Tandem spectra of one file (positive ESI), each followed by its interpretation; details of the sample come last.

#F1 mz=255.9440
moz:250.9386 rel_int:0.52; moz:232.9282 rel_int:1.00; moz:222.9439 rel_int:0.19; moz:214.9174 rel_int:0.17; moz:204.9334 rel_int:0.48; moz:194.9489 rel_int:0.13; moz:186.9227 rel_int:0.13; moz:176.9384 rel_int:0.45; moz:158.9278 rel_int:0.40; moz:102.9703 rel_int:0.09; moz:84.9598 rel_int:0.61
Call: Reads as inorganic or metal-containing ion. tR 14 s.

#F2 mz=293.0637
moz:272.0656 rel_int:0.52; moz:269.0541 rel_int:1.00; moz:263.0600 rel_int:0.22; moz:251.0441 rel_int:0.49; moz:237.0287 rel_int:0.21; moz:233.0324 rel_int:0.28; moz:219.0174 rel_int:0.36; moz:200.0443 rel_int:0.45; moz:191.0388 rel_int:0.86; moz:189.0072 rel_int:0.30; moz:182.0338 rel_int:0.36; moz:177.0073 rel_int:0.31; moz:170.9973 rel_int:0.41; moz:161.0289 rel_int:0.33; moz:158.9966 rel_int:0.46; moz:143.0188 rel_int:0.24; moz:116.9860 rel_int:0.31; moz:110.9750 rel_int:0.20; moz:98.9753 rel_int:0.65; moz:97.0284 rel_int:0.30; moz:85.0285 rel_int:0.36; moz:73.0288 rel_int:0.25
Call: Reads as metal adduct ion. tR 17 s.

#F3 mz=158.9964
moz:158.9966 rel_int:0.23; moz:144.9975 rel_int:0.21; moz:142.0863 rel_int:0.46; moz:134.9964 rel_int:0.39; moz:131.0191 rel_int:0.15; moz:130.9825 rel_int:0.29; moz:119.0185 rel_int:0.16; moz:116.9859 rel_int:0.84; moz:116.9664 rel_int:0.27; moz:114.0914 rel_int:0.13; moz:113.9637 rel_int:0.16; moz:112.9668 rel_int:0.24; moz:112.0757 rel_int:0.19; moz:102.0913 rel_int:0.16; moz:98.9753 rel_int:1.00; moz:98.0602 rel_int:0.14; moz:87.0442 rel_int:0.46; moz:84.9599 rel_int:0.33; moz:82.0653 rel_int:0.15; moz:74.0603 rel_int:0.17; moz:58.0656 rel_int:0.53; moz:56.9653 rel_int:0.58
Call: Neutral losses: C2H2O to 116.9859, C2H4O2 to 98.9753. No formula scored well. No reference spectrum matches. tR 19 s.

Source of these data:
Source given for the study: C57BL/6N
Mass spectrometer: Q Exactive
Method: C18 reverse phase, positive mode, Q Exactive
Latitude and longitude as deposited: 42.06 N, 87.67 W
Material: rodent bedding
Extract: methanol-water (1:1)
Time: surgery
Data set: ONR Primary - Stool
MassIVE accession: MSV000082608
